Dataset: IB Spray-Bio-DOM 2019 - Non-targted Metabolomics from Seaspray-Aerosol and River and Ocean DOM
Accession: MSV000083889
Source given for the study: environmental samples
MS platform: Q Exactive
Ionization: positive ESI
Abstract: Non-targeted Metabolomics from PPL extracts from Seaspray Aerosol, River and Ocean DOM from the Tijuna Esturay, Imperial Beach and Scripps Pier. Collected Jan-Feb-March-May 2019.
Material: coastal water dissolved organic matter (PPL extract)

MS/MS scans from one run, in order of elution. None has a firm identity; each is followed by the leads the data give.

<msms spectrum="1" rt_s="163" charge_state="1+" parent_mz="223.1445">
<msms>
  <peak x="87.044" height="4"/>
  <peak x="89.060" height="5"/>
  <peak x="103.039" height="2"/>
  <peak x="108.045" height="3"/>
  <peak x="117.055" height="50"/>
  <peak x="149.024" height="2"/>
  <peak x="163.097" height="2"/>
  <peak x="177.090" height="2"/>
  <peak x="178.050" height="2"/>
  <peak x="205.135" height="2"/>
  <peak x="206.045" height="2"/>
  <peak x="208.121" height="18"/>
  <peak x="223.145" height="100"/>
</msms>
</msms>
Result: Ion formula probably C12H19N2O2+.

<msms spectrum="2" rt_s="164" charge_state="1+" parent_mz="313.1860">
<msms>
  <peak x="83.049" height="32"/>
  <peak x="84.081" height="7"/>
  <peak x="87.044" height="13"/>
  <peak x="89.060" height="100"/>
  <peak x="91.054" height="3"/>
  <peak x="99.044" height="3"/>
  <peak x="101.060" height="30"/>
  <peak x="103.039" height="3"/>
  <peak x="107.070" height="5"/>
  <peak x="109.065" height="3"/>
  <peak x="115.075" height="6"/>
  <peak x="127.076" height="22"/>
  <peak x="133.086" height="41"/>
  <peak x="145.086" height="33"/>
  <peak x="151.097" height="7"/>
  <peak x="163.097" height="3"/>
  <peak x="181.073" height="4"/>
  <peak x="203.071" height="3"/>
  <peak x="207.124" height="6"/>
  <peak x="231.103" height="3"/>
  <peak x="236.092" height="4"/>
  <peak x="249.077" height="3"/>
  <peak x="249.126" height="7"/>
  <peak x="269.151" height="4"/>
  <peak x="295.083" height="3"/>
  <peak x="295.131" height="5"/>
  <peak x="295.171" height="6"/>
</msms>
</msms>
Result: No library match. Ranked ion formulas (unconfirmed): C13H29O8+ 0.53. Top candidate: [M+H]+ of C13H28O8. Under C13H29O8+: assigned ions: 207.124 C9H19O5+, 151.097 C6H15O4+, 145.086 C7H13O3+, 127.076 C7H11O2+, 115.075 C6H11O2+, 107.070 C4H11O3+, 101.060 C5H9O2+, 89.060 C4H9O2+, 87.044 C4H7O2+, 83.049 C5H7O+.

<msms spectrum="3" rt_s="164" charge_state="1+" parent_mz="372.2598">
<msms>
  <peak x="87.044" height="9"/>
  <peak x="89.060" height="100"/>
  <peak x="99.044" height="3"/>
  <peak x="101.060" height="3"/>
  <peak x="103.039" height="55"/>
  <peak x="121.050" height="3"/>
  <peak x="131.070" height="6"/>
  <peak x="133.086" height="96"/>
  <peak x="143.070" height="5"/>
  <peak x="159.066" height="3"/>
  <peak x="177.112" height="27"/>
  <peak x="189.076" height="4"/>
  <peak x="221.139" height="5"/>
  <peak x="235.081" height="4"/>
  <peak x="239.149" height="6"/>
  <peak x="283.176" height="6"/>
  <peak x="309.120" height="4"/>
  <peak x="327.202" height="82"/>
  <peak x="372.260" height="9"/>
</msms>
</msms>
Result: Ion formula probably C16H38NO8+. Confidence 0.59.
Fragment ions: m/z 87.044 C4H7O2+ | m/z 89.060 C4H9O2+ | m/z 103.039 C4H7O3+ | m/z 131.070 C6H11O3+ | m/z 143.070 C7H11O3+ | m/z 177.112 C8H17O4+ | m/z 189.076 C8H13O5+ | m/z 239.149 C10H23O6+ | m/z 283.176 C12H27O7+ loss of C4H11NO | m/z 327.202 C14H31O8+ loss of C2H7N | m/z 372.260 precursor

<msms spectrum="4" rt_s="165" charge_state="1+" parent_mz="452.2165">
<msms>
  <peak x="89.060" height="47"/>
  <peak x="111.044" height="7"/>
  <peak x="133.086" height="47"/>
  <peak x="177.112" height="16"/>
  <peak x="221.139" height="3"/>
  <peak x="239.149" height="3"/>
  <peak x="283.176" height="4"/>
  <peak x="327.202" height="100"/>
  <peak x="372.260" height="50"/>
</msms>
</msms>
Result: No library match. Formula: undetermined. Losses from the precursor: SO3 to 372.260. Small ions: 111.044 C6H7O2+, 89.060 C4H9O2+. Possible markers: 89.060 (polyethylene glycol unit).

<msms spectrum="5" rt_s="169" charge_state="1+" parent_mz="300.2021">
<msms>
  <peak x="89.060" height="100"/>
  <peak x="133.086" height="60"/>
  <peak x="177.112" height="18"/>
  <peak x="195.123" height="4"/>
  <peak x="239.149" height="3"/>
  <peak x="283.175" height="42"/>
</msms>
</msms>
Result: [M+NH4]+ of C12H26O7, probably Hexaethylene glycol, OCCOCCOCCOCCOCCOCCO. Likely class: Organooxygen compounds. Confidence 0.77.
Chance of each structure for C12H26O7 [M+NH4]+: 0.77 Hexaethylene glycol, OCCOCCOCCOCCOCCOCCO | 0.23 none of these
Fragment ions: m/z 89.060 C4H9O2+ (*CCOCCO) | m/z 283.175 C12H27O7+ loss of NH3

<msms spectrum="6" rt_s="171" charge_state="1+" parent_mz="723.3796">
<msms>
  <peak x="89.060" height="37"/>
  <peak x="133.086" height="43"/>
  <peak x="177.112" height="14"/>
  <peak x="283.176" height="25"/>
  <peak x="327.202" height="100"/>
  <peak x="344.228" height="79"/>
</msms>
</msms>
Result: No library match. Formula: undetermined. Small ions: 89.060 C4H9O2+. Possible markers: 89.060 (polyethylene glycol unit).

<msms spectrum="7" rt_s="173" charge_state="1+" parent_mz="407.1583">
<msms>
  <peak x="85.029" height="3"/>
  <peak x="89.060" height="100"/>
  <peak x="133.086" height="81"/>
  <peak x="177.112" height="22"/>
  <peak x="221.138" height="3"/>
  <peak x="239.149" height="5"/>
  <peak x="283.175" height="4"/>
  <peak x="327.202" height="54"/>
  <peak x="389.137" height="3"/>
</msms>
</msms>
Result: [M+H]+ of C14H30O11S, probably O=S(=O)(O)OCCOCCOCCOCCOCCOCCOCCO. Likely class: Organic sulfuric acids and derivatives. Confidence 0.74.
Chance of each structure for C14H30O11S [M+H]+: 0.74 O=S(=O)(O)OCCOCCOCCOCCOCCOCCOCCO | 0.26 none of these
Fragment ions: m/z 89.060 C4H9O2+ (*CCOCCO) | m/z 177.112 C8H17O4+ (*CCOCCOCCOCCO) | m/z 239.149 C10H23O6+ (*OCCOCCOCCOCCOCCO) | m/z 327.202 C14H31O8+ (*OCCOCCOCCOCCOCCOCCOCCO)

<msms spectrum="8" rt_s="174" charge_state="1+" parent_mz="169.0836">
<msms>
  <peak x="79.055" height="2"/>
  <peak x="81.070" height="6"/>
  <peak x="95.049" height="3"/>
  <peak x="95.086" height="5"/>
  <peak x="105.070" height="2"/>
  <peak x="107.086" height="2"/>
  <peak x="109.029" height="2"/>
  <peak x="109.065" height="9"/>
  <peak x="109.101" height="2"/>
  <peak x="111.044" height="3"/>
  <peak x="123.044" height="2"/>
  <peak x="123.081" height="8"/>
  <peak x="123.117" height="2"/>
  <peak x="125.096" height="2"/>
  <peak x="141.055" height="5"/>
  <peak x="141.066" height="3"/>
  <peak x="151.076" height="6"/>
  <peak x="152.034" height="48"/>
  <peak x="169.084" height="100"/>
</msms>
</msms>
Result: The ion is C7H14NaO3+. Another ion of the same compound would help confirm this.
